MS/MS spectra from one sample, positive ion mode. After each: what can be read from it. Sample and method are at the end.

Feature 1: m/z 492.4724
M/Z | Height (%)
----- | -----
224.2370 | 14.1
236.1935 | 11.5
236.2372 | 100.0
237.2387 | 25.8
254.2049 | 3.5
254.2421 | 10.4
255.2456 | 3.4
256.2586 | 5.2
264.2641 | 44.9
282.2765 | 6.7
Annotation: Best ion formula, uncertain: C32H62NO2+. Another ion of the same compound would help confirm this. Estimated probability 0.52. RT 536 s.
Peak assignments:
224.2370 C15H30N+
236.2372 C16H30N+

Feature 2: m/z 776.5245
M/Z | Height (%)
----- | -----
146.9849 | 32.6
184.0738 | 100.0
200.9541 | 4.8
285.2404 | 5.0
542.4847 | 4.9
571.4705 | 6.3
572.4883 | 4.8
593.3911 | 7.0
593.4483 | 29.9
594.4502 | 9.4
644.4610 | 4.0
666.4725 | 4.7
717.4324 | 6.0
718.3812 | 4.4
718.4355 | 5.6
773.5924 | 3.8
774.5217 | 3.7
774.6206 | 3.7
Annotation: Best ion formula, uncertain: C44H75NO8P+. A better scan would help confirm this. Estimated probability 0.71. RT 540 s.
Peak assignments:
146.9849 C4H4O4P+
184.0738 C5H15NO4P+
571.4705 C37H63O4+

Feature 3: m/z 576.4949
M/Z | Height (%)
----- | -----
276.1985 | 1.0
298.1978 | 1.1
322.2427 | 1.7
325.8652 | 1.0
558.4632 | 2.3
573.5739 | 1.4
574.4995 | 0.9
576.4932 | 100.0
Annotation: Composition C34H67NNaO4+; not identified further. Another ion of the same compound would help confirm this. RT 543 s.

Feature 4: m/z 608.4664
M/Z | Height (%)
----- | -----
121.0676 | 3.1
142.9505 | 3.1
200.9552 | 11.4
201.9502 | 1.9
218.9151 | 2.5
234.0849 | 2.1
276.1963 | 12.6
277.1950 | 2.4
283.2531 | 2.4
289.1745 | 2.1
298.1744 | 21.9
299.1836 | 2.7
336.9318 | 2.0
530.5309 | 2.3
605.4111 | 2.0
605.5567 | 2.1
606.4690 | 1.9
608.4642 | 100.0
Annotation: Best ion formula, uncertain: C32H67NO7P+. A better scan would help confirm this. RT 545 s.

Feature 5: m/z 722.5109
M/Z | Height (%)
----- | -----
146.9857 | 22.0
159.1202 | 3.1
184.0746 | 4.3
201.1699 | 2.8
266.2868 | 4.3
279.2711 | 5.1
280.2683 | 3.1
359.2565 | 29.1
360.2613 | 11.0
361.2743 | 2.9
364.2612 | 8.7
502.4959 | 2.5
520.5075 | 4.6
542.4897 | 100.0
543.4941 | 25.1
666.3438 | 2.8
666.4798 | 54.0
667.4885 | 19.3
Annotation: Composition C41H73NO7P+; not identified further. A better scan would help confirm this. RT 545 s.

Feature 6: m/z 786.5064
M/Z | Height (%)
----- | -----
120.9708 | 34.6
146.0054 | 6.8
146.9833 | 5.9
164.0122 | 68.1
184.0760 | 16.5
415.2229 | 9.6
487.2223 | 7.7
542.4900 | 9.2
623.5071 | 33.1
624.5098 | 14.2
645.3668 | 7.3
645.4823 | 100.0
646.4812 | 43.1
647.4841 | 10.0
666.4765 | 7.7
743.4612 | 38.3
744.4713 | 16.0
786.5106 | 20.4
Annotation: Composition C43H74NNaO8P+; not identified further. Likely class: Glycerophospholipids. Estimated probability 0.98. RT 547 s.
Peak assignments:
146.0054 C2H5NNaO5+
146.9833 C4H4O4P+
184.0760 C12H10NO+
487.2223 C25H37NaO6P+
623.5071 C41H67O4+ (loss of C2H7NNaO4P)
743.4612 C41H69NaO8P+ (loss of C2H5N)
744.4713 C41H70NaO8P+•
786.5106 precursor

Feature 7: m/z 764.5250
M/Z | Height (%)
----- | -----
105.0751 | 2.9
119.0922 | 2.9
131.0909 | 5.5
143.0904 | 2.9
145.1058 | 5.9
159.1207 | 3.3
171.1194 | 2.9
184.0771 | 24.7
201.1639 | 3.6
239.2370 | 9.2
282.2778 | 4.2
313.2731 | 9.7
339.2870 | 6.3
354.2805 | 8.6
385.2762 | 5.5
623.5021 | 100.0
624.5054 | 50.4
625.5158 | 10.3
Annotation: Composition C43H75NO8P+; not identified further. RT 554 s.

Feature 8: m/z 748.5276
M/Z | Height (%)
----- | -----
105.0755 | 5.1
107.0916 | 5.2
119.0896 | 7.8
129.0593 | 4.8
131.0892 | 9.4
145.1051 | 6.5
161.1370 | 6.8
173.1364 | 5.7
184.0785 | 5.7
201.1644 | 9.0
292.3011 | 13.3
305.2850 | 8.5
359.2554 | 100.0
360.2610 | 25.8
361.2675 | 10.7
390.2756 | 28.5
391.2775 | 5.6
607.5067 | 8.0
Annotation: Composition C43H75NO7P+; not identified further. RT 555 s.

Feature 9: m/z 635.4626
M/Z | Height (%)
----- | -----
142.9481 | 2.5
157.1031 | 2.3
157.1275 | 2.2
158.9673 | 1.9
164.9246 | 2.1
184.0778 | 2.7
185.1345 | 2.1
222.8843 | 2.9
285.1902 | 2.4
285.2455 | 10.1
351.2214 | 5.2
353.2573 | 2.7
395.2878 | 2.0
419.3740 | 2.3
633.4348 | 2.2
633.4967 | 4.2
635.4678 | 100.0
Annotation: Best ion formula, uncertain: C39H64NaO5+. Another ion of the same compound would help confirm this. RT 555 s.

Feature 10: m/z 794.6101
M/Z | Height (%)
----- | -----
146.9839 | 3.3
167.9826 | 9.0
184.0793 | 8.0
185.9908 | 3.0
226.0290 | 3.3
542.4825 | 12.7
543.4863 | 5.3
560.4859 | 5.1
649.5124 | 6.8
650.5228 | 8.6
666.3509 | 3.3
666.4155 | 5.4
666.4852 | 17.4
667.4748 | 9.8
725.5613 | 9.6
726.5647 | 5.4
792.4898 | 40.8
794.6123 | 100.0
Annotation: Composition C44H85NNaO9+; not identified further. Another ion of the same compound would help confirm this. RT 569 s.

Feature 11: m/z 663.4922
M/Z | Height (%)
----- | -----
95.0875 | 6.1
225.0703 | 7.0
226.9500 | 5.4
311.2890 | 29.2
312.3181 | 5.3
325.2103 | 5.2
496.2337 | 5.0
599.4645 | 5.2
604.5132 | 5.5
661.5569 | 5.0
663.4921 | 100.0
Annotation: Best ion formula, uncertain: C36H72O8P+. RT 571 s.

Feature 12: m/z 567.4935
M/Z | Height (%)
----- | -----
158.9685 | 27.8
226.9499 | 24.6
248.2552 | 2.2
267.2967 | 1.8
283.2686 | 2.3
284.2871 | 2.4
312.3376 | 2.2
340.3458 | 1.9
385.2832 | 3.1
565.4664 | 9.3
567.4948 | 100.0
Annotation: Best ion formula, uncertain: C35H67O5+. Another ion of the same compound would help confirm this. RT 584 s.

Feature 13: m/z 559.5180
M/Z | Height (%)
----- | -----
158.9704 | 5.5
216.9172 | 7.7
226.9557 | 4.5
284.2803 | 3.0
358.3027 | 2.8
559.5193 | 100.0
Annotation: Reads as inorganic or metal-containing ion. A better scan would help confirm this. Estimated probability 0.78. RT 592 s.

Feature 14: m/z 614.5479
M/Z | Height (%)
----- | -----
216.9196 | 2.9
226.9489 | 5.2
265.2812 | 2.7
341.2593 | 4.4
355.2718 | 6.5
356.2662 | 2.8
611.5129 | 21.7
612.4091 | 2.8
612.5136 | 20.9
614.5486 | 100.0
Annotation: Composition C38H73NNaO3+; not identified further. Another ion of the same compound would help confirm this. RT 596 s.

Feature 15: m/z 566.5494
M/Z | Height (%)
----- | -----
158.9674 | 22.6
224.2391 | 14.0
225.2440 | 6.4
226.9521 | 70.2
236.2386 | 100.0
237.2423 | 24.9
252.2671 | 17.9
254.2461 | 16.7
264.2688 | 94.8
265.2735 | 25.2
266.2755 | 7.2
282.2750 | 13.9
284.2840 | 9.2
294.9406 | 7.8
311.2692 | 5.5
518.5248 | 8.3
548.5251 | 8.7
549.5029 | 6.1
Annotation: Likely the lipid Cer 36:1;O2 (C36H71NO3, [M+H]+). Estimated probability 0.71. RT 601 s.
Peak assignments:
236.2386 C16H30N+
252.2671 C17H34N+
264.2688 C18H34N+

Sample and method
Source given for the study: animalia
Acquired on: maXis
Preparation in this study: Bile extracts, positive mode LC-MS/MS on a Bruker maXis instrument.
Material: bile
Method: positive mode LC-MS/MS, maXis
Project: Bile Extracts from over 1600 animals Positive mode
Tags: Bile Acids, Animals, Bile Salts
